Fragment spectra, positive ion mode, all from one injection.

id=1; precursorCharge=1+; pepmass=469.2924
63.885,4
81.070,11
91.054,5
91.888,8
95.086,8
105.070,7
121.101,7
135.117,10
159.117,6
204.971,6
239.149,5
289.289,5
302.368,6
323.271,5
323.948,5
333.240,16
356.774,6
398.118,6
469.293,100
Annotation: Ion C27H42NaO5+, likely [M+Na]+ of C27H42O5; structure open. Another ion of the same compound would help confirm this. (p = 0.78). tR 292 s.
Assigned peaks: 81.070 C6H9+; 91.054 C7H7+; 95.086 C7H11+; 105.070 C8H9+; 121.101 C9H13+; 135.117 C10H15+; 159.117 C12H15+; 289.289 C21H37+ (C6H5NaO5 lost); 333.240 C19H34NaO3+ (C8H8O2 lost); 469.293 C27H42NaO5+ precursor

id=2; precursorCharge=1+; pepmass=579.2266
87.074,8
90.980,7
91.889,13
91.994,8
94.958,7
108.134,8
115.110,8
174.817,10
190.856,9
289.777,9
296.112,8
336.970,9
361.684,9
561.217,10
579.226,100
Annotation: Composition C33H33FN2NaO5+; not identified further. Another ion of the same compound would help confirm this. tR 298 s.

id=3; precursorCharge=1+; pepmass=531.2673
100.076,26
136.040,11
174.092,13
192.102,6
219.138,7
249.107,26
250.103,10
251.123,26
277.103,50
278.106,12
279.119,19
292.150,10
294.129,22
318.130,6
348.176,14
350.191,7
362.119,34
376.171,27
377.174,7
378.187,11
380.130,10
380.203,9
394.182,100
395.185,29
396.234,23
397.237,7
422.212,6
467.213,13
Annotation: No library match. No confident formula. By mass alone: 100.076 C5H10NO+. tR 305 s.

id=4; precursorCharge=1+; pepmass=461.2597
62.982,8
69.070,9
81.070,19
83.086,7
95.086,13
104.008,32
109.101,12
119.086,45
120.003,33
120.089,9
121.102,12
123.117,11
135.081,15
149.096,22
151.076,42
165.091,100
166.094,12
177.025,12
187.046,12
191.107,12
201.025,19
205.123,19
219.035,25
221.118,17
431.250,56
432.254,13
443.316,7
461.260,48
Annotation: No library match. No confident formula. Neutral losses: CH2O to 431.250. By mass alone: 151.076 C9H11O2+, 149.096 C10H13O+, 135.081 C9H11O+, 123.117 C9H15+, 121.102 C9H13+, 119.086 C9H11+, 109.101 C8H13+, 95.086 C7H11+, 83.086 C6H11+, 81.070 C6H9+, 69.070 C5H9+. tR 309 s.

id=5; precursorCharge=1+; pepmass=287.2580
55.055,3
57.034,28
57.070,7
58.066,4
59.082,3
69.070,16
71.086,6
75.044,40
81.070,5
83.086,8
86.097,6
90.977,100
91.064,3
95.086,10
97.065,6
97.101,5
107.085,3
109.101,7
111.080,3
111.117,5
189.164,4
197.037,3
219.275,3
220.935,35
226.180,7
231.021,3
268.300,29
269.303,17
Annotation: Composition C17H35O3+; not identified further. A better scan would help confirm this. Some main peaks are unassigned, so the spectrum may be mixed. tR 309 s.

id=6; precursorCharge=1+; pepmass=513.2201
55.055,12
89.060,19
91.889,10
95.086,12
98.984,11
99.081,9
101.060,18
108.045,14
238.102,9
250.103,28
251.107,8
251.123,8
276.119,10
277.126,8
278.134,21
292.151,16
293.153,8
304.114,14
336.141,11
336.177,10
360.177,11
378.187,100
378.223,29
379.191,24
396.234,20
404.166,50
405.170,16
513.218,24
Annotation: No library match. No confident formula. By mass alone: 108.045 C6H6NO+, 101.060 C5H9O2+, 99.081 C6H11O+, 95.086 C7H11+, 89.060 C4H9O2+, 55.055 C4H7+. Possible markers: 89.060 (polyethylene glycol unit). tR 311 s.

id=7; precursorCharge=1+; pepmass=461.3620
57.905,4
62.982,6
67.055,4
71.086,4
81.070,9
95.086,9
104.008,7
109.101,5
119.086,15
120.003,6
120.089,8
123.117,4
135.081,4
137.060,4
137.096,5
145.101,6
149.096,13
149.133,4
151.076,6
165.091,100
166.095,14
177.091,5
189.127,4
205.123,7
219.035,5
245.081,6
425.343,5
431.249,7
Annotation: Ion C29H49O4+, likely [M+H]+ of C29H48O4; structure open. (p = 0.78). tR 313 s.
Assigned peaks: 81.070 C6H9+; 95.086 C7H11+; 109.101 C8H13+; 119.086 C9H11+; 123.117 C9H15+; 137.060 C8H9O2+; 137.096 C9H13O+; 145.101 C11H13+; 149.096 C10H13O+; 149.133 C11H17+; 151.076 C9H11O2+; 165.091 C10H13O2+; 177.091 C11H13O2+; 189.127 C13H17O+; 205.123 C13H17O2+; 425.343 C29H45O2+ (2 H2O lost)
Possible structures for C29H48O4 [M+H]+ (probability): 13'-carboxy-alpha-tocopherol, Cc1c(C)c2c(c(C)c1O)CCC(C)(CCCC(C)CCCC(C)CCCC(C)C(=O)O)O2 0.55; not listed 0.45

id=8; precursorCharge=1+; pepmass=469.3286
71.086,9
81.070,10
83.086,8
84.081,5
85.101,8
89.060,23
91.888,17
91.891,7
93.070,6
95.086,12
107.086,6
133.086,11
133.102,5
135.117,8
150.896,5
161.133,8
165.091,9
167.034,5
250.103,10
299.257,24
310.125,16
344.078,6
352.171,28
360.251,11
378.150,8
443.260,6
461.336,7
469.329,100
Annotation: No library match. No confident formula. By mass alone: 161.133 C12H17+, 135.117 C10H15+, 133.102 C10H13+, 133.086 C6H13O3+, 107.086 C8H11+, 95.086 C7H11+, 93.070 C7H9+, 89.060 C4H9O2+, 85.101 C6H13+, 84.081 C5H10N+, 83.086 C6H11+, 81.070 C6H9+, 71.086 C5H11+. Possible markers: 133.086 (polyethylene glycol unit), 89.060 (polyethylene glycol unit), 84.081 (lysine or pipecolate immonium). tR 315 s.
